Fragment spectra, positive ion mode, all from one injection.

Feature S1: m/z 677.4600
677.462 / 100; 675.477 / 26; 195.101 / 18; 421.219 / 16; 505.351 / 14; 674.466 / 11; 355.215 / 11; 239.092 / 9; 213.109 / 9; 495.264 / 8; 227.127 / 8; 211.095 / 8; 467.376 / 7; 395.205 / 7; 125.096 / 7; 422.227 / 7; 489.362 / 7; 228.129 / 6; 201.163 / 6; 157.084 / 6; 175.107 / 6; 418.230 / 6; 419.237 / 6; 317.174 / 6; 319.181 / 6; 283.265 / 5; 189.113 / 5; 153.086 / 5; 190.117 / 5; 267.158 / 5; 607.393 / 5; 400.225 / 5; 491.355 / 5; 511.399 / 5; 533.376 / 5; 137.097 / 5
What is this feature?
Low-mass fragments fit 137.097 C9H13O+. Retention time: 510 s.

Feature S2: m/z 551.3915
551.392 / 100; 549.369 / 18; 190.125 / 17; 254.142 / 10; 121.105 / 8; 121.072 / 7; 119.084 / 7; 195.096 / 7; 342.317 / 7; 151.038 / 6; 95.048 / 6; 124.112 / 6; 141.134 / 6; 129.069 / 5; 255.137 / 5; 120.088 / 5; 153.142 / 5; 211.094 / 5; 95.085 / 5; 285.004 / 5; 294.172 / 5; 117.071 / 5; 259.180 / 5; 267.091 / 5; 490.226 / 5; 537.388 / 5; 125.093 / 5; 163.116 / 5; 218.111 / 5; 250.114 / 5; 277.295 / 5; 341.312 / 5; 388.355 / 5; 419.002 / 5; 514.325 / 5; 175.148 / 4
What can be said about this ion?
Low-mass fragments fit 124.112 C8H14N+, 95.085 C7H11+. Retention time: 493 s.

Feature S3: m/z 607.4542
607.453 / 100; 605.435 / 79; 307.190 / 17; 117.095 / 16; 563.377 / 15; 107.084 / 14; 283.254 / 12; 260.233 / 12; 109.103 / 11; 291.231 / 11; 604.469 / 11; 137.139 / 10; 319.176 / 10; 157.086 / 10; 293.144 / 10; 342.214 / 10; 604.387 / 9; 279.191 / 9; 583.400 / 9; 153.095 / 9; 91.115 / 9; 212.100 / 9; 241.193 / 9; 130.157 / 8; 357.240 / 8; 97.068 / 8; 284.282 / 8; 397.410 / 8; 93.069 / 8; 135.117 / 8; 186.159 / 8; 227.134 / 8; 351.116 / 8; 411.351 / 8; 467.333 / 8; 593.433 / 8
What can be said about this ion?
Low-mass fragments fit 135.117 C10H15+, 93.069 C7H9+. Retention time: 542 s.

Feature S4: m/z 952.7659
283.264 / 100 "C18H35O2+"; 284.267 / 32; 255.233 / 15 "C16H31O2+"; 311.294 / 14 "C20H39O2+"; 952.766 / 9 "C52H106NO13+ precursor"
Identity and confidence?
C52H106NO13+; most likely C52H102O13 as [M+NH4]+. No structure assigned. Confidence 0.78. Retention time: 573 s.
Ranked candidates for C52H102O13 [M+NH4]+: 45% CCCCCCCCCCCCCCCC(=O)OCCOCCOCCOCCOCCOCCOCCOCCOCCOCCOC(=O)CCCCCCCCCCCCCCC; 6% CCCCCCCCCCCCCCCCCC(=O)OCCOCCOCCOCCOCCOCCOCCOCCOCCOCCOC(=O)CCCCCCCCCCCCC (in silico); 49% something else

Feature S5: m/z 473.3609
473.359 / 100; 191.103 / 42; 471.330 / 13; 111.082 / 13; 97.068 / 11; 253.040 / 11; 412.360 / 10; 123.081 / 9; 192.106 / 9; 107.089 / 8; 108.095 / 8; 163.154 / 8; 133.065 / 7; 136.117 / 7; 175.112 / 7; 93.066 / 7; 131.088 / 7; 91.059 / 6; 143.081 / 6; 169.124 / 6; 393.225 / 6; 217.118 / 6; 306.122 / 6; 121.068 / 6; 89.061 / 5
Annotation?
Low-mass fragments fit 143.081 C6H11N2O2+, 123.081 C8H11O+. Retention time: 525 s.

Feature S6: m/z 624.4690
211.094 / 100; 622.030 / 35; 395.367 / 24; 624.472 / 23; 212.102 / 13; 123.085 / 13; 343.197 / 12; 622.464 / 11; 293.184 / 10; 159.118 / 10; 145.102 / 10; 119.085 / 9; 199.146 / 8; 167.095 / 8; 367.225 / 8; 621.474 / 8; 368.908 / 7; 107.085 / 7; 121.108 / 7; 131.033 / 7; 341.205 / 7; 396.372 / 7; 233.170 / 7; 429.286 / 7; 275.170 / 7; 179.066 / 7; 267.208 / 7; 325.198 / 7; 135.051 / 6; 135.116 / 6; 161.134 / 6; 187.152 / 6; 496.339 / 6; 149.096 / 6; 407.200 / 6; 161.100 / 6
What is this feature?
Low-mass fragments fit 159.118 C12H15+, 135.116 C10H15+, 119.085 C9H11+, 107.085 C8H11+. Retention time: 551 s.

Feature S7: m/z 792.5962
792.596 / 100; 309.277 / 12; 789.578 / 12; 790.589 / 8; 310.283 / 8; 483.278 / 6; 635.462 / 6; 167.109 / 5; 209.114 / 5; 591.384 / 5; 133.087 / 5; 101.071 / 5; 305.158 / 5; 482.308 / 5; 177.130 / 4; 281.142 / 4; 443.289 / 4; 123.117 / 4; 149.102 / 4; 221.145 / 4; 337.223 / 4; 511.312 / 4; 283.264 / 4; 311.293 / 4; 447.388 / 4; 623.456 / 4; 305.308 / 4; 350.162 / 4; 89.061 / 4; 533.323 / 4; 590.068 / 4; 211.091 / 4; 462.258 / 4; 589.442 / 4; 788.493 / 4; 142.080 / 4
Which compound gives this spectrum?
The ion is C44H83NNaO9+. Another ion of the same compound would help confirm this. Retention time: 569 s.

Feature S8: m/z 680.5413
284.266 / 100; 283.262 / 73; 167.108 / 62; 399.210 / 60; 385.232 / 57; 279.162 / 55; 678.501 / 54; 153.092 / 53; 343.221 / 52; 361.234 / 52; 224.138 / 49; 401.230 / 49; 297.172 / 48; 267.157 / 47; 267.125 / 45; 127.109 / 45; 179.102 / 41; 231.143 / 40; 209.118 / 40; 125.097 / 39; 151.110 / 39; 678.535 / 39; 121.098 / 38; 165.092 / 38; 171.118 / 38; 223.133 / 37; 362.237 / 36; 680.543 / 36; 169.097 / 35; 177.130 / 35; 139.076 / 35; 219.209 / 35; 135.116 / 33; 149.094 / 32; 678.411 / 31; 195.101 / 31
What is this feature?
Low-mass fragments fit 167.108 C10H15O2+, 165.092 C10H13O2+, 135.116 C10H15+, 125.097 C8H13O+. Retention time: 561 s.

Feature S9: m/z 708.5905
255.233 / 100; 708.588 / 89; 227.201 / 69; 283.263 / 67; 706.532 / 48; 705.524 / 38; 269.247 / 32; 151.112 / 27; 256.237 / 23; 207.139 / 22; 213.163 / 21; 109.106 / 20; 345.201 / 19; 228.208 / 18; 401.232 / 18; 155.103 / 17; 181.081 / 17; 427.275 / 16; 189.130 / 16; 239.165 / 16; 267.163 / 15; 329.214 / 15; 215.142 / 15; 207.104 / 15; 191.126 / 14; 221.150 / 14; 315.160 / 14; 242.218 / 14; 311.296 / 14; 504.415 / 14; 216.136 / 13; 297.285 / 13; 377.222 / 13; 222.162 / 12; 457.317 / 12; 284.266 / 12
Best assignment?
Low-mass fragments fit 151.112 C10H15O+. Retention time: 567 s.

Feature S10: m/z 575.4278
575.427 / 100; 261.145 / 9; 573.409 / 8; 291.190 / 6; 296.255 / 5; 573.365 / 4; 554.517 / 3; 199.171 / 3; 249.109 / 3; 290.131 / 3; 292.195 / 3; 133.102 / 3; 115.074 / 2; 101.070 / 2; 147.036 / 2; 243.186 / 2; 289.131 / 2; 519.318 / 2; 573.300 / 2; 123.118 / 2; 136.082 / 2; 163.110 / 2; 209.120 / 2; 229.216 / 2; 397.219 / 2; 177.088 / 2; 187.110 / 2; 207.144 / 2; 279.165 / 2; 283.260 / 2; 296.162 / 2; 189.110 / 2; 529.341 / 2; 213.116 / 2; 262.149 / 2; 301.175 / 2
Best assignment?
Low-mass fragments fit 133.102 C10H13+. Retention time: 546 s.

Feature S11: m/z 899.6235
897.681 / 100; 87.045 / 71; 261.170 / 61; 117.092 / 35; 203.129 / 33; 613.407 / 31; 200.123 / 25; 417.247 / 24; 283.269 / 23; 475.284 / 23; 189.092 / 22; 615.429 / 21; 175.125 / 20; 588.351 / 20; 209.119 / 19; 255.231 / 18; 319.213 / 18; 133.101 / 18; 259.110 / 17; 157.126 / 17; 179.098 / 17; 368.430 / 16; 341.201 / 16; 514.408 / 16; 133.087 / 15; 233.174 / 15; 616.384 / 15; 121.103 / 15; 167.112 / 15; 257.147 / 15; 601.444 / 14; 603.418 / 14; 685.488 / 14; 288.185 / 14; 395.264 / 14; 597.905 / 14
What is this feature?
Low-mass fragments fit 133.101 C10H13+, 117.092 C6H13O2+, 87.045 C4H7O2+. Retention time: 553 s.

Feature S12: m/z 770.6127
262.254 / 100 "C18H32N+"; 572.536 / 23; 485.286 / 21; 263.259 / 18; 411.363 / 14 "C29H47O+"; 590.555 / 12 "C38H72NO3+"; 487.301 / 11; 767.584 / 11; 486.287 / 10; 227.128 / 10; 767.541 / 9; 514.324 / 9; 768.537 / 8; 95.084 / 7; 233.225 / 7 "C17H29+"; 189.092 / 7 "C12H13O2+"; 93.066 / 7; 207.137 / 7; 375.218 / 6 "C22H31O5+"; 511.390 / 6; 560.540 / 6 "C37H70NO2+"; 618.476 / 6; 357.237 / 6; 341.229 / 6; 501.406 / 6; 328.323 / 6 "C20H42NO2+"; 768.926 / 6; 574.551 / 6; 755.489 / 6; 147.120 / 5; 283.267 / 5; 173.139 / 5; 250.253 / 5 "C17H32N+"; 488.312 / 5; 333.168 / 5 "C19H25O5+"; 424.370 / 5
What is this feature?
C44H84NO9+; most likely C44H83NO9 as [M+H]+. No structure assigned. Class: Sphingolipids. Confidence 0.92. Retention time: 569 s.

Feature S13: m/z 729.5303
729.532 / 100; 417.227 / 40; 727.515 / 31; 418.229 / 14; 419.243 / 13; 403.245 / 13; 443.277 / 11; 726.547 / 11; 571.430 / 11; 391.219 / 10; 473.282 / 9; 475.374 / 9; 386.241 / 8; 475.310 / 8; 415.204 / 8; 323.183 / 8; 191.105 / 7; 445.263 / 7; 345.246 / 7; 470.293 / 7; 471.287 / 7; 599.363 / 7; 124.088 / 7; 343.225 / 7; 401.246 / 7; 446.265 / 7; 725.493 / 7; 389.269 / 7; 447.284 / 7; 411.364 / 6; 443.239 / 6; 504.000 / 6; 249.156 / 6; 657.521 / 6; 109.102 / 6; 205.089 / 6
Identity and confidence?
Low-mass fragments fit 109.102 C8H13+. Retention time: 566 s.

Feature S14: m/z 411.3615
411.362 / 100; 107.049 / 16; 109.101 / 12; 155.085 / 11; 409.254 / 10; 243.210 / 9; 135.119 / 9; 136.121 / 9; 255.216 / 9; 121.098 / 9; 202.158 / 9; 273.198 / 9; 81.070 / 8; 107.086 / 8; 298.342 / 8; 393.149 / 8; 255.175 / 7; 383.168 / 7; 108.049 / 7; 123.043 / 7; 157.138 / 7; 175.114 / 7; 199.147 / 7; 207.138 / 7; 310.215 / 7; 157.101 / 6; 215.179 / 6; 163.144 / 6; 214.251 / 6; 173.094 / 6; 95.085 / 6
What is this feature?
Tentative composition C29H47O+. Retention time: 535 s.

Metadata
Organism: Homo sapiens
Mass spectrometer: maXis
Side: Left
Method: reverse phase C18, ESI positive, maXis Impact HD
Time: lab visit
Material: face skin swab
Extract: methanol 100%
Clinical group: transplant recipients, chronic illness
Treatment: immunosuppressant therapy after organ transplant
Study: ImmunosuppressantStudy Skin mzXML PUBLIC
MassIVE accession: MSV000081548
